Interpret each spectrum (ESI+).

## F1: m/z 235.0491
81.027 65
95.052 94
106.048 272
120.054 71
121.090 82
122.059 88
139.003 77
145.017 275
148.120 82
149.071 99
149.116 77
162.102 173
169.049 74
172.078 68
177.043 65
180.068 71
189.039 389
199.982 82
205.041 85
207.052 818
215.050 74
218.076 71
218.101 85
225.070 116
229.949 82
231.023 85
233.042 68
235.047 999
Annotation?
Likely metal adduct ion. This scan alone may not settle the call. (p = 0.88). tR 0.5 min.

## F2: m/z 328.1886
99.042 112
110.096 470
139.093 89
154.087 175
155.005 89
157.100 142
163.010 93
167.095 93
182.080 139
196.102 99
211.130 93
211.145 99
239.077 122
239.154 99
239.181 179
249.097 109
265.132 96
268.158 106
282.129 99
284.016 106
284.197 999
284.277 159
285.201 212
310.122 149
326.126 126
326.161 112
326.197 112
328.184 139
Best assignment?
Ion formula probably C18H27NNaO3+. (p = 0.60). tR 0.6 min.
Peak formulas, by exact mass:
  328.184 precursor
  284.197 C17H27NNaO+
  211.130 C10H20NaO3+
  182.080 C9H12NO3+
  157.100 C12H13+
  110.096 C7H12N+
  99.042 C3H8NaO2+

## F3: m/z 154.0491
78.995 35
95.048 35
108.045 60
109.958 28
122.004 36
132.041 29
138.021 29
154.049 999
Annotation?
Ion formula probably C7H8NO3+. This scan alone may not settle the call. tR 0.7 min.

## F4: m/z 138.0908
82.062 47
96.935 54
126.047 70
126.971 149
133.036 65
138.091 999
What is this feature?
Ion formula probably C8H12NO+. This scan alone may not settle the call. tR 0.7 min.

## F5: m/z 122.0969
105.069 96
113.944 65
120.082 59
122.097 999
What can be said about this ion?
Composition C8H12N+; not identified further. This scan alone may not settle the call. tR 0.7 min.

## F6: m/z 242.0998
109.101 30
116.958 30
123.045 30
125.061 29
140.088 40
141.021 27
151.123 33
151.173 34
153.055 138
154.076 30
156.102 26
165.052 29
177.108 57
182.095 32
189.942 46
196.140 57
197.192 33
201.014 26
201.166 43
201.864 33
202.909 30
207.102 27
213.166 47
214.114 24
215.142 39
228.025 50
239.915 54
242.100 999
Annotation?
Composition C9H17NNaO5+; not identified further. This scan alone may not settle the call. tR 0.8 min.

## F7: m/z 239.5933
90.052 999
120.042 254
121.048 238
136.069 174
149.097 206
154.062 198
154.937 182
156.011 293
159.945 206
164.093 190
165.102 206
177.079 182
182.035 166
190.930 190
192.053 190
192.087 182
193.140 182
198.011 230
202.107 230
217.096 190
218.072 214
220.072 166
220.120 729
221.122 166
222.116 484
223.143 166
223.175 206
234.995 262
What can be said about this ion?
No confident formula. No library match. tR 0.9 min.

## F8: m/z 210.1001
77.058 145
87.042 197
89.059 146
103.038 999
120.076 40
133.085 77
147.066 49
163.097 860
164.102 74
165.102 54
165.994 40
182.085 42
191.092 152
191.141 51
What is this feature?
Low-mass fragments fit 89.059 C4H9O2+. No confident formula. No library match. tR 0.9 min.

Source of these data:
Organism: Homo sapiens
Instrument: maXis
Preparation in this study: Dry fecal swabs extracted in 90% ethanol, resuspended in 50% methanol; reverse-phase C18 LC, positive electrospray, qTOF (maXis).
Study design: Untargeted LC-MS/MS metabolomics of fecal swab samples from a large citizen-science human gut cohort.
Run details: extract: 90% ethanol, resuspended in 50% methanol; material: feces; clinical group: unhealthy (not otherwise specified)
Data set: AmericanGut3K dataset
